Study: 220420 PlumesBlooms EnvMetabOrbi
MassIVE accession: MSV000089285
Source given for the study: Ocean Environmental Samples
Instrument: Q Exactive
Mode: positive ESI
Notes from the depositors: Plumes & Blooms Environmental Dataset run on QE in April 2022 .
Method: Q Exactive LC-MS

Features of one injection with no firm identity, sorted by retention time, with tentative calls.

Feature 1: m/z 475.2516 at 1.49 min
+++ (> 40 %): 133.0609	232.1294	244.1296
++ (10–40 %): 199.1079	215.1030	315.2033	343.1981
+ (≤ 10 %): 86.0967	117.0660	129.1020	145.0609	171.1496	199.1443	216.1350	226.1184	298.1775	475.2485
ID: Low-mass fragments fit 171.1496 C9H19N2O+, 145.0609 C5H9N2O3+. Formula candidates: C19H35N6O8+ 0.27. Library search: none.

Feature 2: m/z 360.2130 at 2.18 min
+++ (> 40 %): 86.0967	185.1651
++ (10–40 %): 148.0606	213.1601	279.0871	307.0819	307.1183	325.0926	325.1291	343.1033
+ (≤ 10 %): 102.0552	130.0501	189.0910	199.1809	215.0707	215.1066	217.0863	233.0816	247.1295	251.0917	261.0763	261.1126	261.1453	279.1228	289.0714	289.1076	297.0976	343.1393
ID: Ion formula probably C16H30N3O6+. This spectrum alone may not be enough to confirm it.
Annotated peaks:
86.0967 C5H12N+
148.0606 C5H10NO4+
185.1651 C10H21N2O+
189.0910 C12H13O2+
199.1809 C11H23N2O+
213.1601 C11H21N2O2+
217.0863 C13H13O3+
247.1295 C10H19N2O5+
261.1453 C11H21N2O5+ loss of C5H9NO
Possible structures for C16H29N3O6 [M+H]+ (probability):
Glu-Val-Leu, CC(C)CC(NC(=O)C(NC(=O)C(N)CCC(=O)O)C(C)C)C(=O)O: 0.07
Glu-Leu-Val, CC(C)CC(NC(=O)C(N)CCC(=O)O)C(=O)NC(C(=O)O)C(C)C: 0.06
not listed: 0.87

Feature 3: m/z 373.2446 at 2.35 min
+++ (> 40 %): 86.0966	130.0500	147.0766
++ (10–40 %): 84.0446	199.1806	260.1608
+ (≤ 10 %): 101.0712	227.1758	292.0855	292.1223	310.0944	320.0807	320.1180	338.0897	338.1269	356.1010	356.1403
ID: [M+H]+ of C17H32N4O5; a weak lead is Ile-Ile-Gln, CCC(C)C(N)C(=O)NC(C(=O)NC(CCC(N)=O)C(=O)O)C(C)CC or something close to it.
Annotated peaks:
84.0446 C4H6NO+
86.0966 C5H12N+
101.0712 C4H9N2O+
130.0500 C5H8NO3+
147.0766 C5H11N2O3+
199.1806 C11H23N2O+
227.1758 C12H23N2O2+
260.1608 C11H22N3O4+
Possible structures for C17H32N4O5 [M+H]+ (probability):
Leu-Leu-Gln, CC(C)CC(N)C(=O)NC(CC(C)C)C(=O)NC(CCC(N)=O)C(=O)O: 0.12
Ile-Ile-Gln, CCC(C)C(N)C(=O)NC(C(=O)NC(CCC(N)=O)C(=O)O)C(C)CC: 0.09
Leu-Ile-Gln, CCC(C)C(NC(=O)C(N)CC(C)C)C(=O)NC(CCC(N)=O)C(=O)O: 0.08
Ile-Leu-Gln, CCC(C)C(N)C(=O)NC(CC(C)C)C(=O)NC(CCC(N)=O)C(=O)O: 0.07
not listed: 0.64

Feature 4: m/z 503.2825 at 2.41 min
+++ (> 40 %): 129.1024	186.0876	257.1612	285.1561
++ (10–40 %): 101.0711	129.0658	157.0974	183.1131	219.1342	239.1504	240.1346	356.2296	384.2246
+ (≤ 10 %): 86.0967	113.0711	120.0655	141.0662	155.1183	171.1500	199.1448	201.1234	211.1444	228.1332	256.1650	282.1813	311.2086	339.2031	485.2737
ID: Ion formula probably C21H39N6O8+.
Annotated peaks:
86.0967 C5H12N+
101.0711 C4H9N2O+
113.0711 C5H9N2O+
120.0655 C4H10NO3+
129.0658 C5H9N2O2+
129.1024 C6H13N2O+
141.0662 C6H9N2O2+
155.1183 C8H15N2O+
157.0974 C7H13N2O2+
171.1500 C9H19N2O+
183.1131 C9H15N2O2+
186.0876 C7H12N3O3+
201.1234 C9H17N2O3+
211.1444 C11H19N2O2+
219.1342 C9H19N2O4+
239.1504 C11H19N4O2+
240.1346 C11H18N3O3+
257.1612 C11H21N4O3+
282.1813 C14H24N3O3+
285.1561 C12H21N4O4+
339.2031 C16H27N4O4+
356.2296 C16H30N5O4+
384.2246 C17H30N5O5+
485.2737 C21H37N6O7+ loss of H2O

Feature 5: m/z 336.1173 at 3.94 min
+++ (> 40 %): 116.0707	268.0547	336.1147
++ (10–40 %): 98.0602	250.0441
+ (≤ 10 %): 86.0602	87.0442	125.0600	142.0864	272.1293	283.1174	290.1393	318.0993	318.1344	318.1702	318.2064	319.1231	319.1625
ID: Mass differences fit C5H8 to 268.0547. Formula candidates: C16H19FN3O2S+ 0.81; C14H27BrNO3+ 0.08. Top candidate: [M+H]+ of C16H18FN3O2S. Assuming C16H19FN3O2S+: peaks explained: 268.0547 C11H11FN3O2S+, 250.0441 C11H9FN3OS+, 116.0707 C5H10NO2+, 98.0602 C5H8NO+, 87.0442 C4H7O2+. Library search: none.

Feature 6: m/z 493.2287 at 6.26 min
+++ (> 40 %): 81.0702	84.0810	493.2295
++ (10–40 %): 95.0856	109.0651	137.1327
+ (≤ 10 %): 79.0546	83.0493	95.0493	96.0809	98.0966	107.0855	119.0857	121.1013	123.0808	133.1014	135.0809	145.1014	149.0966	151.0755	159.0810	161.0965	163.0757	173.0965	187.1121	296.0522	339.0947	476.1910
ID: Low-mass fragments fit 151.0755 C9H11O2+, 149.0966 C10H13O+, 145.1014 C11H13+, 137.1327 C10H17+, 135.0809 C9H11O+, 133.1014 C10H13+, 123.0808 C8H11O+, 121.1013 C9H13+, 119.0857 C9H11+, 109.0651 C7H9O+, 107.0855 C8H11+, 98.0966 C6H12N+, 96.0809 C6H10N+, 95.0856 C7H11+, 95.0493 C6H7O+, 84.0810 C5H10N+, 83.0493 C5H7O+, 81.0702 C6H9+, 79.0546 C6H7+. Commonly read as 84.0810 (lysine or pipecolate immonium), though other structures fit. Formula: undetermined. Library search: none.

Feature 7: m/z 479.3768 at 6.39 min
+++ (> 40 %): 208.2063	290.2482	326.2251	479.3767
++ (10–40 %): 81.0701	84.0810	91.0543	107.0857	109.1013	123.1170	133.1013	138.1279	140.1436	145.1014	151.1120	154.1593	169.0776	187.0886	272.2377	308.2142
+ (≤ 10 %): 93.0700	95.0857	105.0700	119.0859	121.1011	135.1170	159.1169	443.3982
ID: Low-mass fragments fit 159.1169 C12H15+, 154.1593 C10H20N+, 151.1120 C10H15O+, 145.1014 C11H13+, 140.1436 C9H18N+, 138.1279 C9H16N+, 135.1170 C10H15+, 133.1013 C10H13+, 123.1170 C9H15+, 121.1011 C9H13+, 119.0859 C9H11+, 109.1013 C8H13+, 107.0857 C8H11+, 105.0700 C8H9+, 95.0857 C7H11+, 93.0700 C7H9+, 91.0543 C7H7+, 84.0810 C5H10N+, 81.0701 C6H9+. Commonly read as 84.0810 (lysine or pipecolate immonium), though other structures fit. Formula: undetermined. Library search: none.

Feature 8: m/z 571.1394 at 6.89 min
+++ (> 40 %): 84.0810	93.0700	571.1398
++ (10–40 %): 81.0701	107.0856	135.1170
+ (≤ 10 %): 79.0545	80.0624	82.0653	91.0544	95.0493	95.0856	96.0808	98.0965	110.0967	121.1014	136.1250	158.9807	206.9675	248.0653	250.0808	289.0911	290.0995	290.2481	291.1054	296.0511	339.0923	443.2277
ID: Low-mass fragments fit 135.1170 C10H15+, 107.0856 C8H11+, 98.0965 C6H12N+, 96.0808 C6H10N+, 93.0700 C7H9+, 91.0544 C7H7+, 84.0810 C5H10N+, 81.0701 C6H9+, 79.0545 C6H7+. Commonly read as 84.0810 (lysine or pipecolate immonium), though other structures fit. Formula: undetermined. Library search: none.

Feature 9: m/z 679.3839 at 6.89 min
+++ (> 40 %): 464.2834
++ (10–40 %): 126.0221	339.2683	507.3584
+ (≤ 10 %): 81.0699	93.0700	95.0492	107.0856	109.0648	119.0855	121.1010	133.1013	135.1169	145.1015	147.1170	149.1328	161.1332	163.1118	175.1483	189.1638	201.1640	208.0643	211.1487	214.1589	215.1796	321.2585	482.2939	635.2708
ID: C32H59N2O11S+; most likely C32H55NO11S as [M+NH4]+. No structure assigned.

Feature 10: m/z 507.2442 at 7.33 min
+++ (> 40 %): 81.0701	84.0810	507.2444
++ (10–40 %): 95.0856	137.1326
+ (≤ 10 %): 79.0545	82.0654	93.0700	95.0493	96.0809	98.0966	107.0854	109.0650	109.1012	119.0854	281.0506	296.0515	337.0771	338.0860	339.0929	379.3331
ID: Low-mass fragments fit 137.1326 C10H17+, 96.0809 C6H10N+, 95.0856 C7H11+, 84.0810 C5H10N+, 81.0701 C6H9+, 79.0545 C6H7+. Commonly read as 84.0810 (lysine or pipecolate immonium), though other structures fit. Formula: undetermined. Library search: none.

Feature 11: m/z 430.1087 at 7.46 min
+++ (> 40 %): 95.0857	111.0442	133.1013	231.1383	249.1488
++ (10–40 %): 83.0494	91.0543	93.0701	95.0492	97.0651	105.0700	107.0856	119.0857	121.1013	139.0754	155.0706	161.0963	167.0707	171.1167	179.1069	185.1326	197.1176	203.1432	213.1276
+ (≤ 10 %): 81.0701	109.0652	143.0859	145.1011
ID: Low-mass fragments fit 171.1167 C13H15+, 167.0707 C9H11O3+, 155.0706 C8H11O3+, 145.1011 C11H13+, 143.0859 C11H11+, 139.0754 C8H11O2+, 133.1013 C10H13+, 121.1013 C9H13+, 119.0857 C9H11+, 111.0442 C6H7O2+, 109.0652 C7H9O+, 107.0856 C8H11+, 105.0700 C8H9+, 97.0651 C6H9O+, 95.0857 C7H11+, 95.0492 C6H7O+, 93.0701 C7H9+, 91.0543 C7H7+, 83.0494 C5H7O+, 81.0701 C6H9+. Commonly read as 91.0543 (benzyl or tropylium), though other structures fit. Formula: undetermined. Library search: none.

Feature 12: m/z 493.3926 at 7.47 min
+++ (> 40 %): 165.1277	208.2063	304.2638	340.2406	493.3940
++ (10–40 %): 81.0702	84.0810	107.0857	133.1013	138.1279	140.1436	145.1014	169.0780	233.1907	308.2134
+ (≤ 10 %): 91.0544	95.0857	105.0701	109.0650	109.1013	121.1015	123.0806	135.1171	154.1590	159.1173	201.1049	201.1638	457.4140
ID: Low-mass fragments fit 165.1277 C11H17O+, 159.1173 C12H15+, 154.1590 C10H20N+, 145.1014 C11H13+, 140.1436 C9H18N+, 138.1279 C9H16N+, 135.1171 C10H15+, 133.1013 C10H13+, 123.0806 C8H11O+, 121.1015 C9H13+, 109.1013 C8H13+, 109.0650 C7H9O+, 107.0857 C8H11+, 105.0701 C8H9+, 95.0857 C7H11+, 91.0544 C7H7+, 84.0810 C5H10N+, 81.0702 C6H9+. Commonly read as 84.0810 (lysine or pipecolate immonium), though other structures fit. Formula: undetermined. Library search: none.

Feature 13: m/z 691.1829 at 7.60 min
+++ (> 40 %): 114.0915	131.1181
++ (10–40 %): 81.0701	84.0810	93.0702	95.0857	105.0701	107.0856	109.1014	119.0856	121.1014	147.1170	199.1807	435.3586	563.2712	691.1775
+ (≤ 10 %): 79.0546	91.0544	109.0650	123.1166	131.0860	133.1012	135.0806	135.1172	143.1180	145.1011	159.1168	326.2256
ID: Low-mass fragments fit 159.1168 C12H15+, 147.1170 C11H15+, 145.1011 C11H13+, 143.1180 C7H15N2O+, 133.1012 C10H13+, 131.1181 C6H15N2O+, 121.1014 C9H13+, 119.0856 C9H11+, 114.0915 C6H12NO+, 109.1014 C8H13+, 109.0650 C7H9O+, 107.0856 C8H11+, 105.0701 C8H9+, 95.0857 C7H11+, 93.0702 C7H9+, 91.0544 C7H7+, 84.0810 C5H10N+, 81.0701 C6H9+, 79.0546 C6H7+. Commonly read as 84.0810 (lysine or pipecolate immonium), though other structures fit. Formula candidates: C27H35N2O19+ 0.25. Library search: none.

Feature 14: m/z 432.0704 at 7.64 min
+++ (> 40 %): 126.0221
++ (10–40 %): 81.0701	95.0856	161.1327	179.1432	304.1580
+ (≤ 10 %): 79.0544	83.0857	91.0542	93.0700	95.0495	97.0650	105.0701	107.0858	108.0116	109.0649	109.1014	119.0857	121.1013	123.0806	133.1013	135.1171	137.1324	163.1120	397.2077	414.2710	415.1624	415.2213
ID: Low-mass fragments fit 161.1327 C12H17+, 133.1013 C10H13+, 119.0857 C9H11+, 109.1014 C8H13+, 95.0856 C7H11+, 93.0700 C7H9+, 81.0701 C6H9+. Formula: undetermined. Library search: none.

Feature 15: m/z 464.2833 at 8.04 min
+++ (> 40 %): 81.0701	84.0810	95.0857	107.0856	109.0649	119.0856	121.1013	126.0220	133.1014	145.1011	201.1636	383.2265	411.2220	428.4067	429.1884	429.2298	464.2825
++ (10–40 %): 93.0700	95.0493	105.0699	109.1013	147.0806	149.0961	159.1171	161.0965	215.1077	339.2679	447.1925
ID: [M+H-2H2O]+ of C26H45NO6S; a weak lead is Taurodeoxycholic acid, CC(CCC(=O)NCCS(=O)(=O)O)C1CCC2C3CCC4CC(O)CCC4(C)C3CC(O)C12C or something close to it. Likely class: Steroids and steroid derivatives.
Annotated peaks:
81.0701 C6H9+
84.0810 C5H10N+
93.0700 C7H9+
95.0493 C6H7O+
95.0857 C7H11+
105.0699 C8H9+
107.0856 C8H11+
109.0649 C7H9O+
109.1013 C8H13+
119.0856 C9H11+
121.1013 C9H13+
126.0220 C2H8NO3S+
133.1014 C10H13+
145.1011 C11H13+
147.0806 C10H11O+
149.0961 C10H13O+
159.1171 C12H15+
161.0965 C11H13O+
201.1636 C15H21+
215.1077 C14H15O2+
339.2679 C24H35O+
383.2265 C21H35O4S+ loss of C5H7N
464.2825 C26H42NO4S+ (precursor)

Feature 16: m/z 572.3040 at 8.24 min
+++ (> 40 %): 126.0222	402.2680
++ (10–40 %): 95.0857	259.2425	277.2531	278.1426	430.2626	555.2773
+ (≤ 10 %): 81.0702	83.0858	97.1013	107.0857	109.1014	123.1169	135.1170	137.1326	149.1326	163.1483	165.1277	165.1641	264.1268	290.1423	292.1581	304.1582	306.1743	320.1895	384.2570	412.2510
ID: Ion formula probably C24H50N3O8S2+. Another ion of the same compound would help confirm this.
Annotated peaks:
81.0702 C6H9+
83.0858 C6H11+
95.0857 C7H11+
107.0857 C8H11+
109.1014 C8H13+
123.1169 C9H15+
126.0222 C2H8NO3S+
137.1326 C10H17+
165.1641 C12H21+
259.2425 C19H31+
264.1268 C11H22NO4S+
277.2531 C19H33O+
278.1426 C12H24NO4S+
290.1423 C13H24NO4S+
320.1895 C15H30NO4S+
384.2570 C21H38NO3S+
402.2680 C21H40NO4S+
412.2510 C22H38NO4S+
430.2626 C22H40NO5S+
555.2773 C24H47N2O8S2+ loss of NH3

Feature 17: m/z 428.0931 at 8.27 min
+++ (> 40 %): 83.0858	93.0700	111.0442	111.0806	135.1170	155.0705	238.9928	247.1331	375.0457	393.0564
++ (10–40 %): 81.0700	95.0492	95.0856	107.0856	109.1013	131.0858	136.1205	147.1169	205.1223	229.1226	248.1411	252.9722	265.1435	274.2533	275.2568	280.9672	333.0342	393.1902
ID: Mass differences fit H2O + NH3 to 393.0564. Low-mass fragments fit 155.0705 C8H11O3+, 147.1169 C11H15+, 135.1170 C10H15+, 131.0858 C10H11+, 111.0806 C7H11O+, 111.0442 C6H7O2+, 109.1013 C8H13+, 107.0856 C8H11+, 95.0856 C7H11+, 95.0492 C6H7O+, 93.0700 C7H9+, 83.0858 C6H11+, 81.0700 C6H9+. Formula candidates: C12H24NNaO12P+ 0.12. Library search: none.

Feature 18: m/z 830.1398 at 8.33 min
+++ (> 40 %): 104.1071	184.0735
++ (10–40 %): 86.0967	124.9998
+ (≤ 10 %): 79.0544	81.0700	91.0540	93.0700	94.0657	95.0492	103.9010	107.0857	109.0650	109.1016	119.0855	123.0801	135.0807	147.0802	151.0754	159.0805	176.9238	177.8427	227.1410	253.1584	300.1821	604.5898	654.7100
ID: Low-mass fragments fit 123.0801 C8H11O+, 104.1071 C5H14NO+, 95.0492 C6H7O+, 93.0700 C7H9+, 91.0540 C7H7+, 86.0967 C5H12N+, 81.0700 C6H9+. Commonly read as 104.1071 (choline), though other structures fit. Formula: undetermined. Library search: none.

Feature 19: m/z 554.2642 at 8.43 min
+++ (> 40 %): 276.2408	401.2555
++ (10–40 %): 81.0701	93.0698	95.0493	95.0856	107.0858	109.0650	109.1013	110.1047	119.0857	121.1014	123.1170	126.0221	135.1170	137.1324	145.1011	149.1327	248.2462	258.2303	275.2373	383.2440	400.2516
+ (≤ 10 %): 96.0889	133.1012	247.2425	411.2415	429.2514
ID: Low-mass fragments fit 149.1327 C11H17+, 145.1011 C11H13+, 137.1324 C10H17+, 135.1170 C10H15+, 133.1012 C10H13+, 123.1170 C9H15+, 121.1014 C9H13+, 119.0857 C9H11+, 109.1013 C8H13+, 109.0650 C7H9O+, 107.0858 C8H11+, 95.0856 C7H11+, 95.0493 C6H7O+, 93.0698 C7H9+, 81.0701 C6H9+. Formula: undetermined. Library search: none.
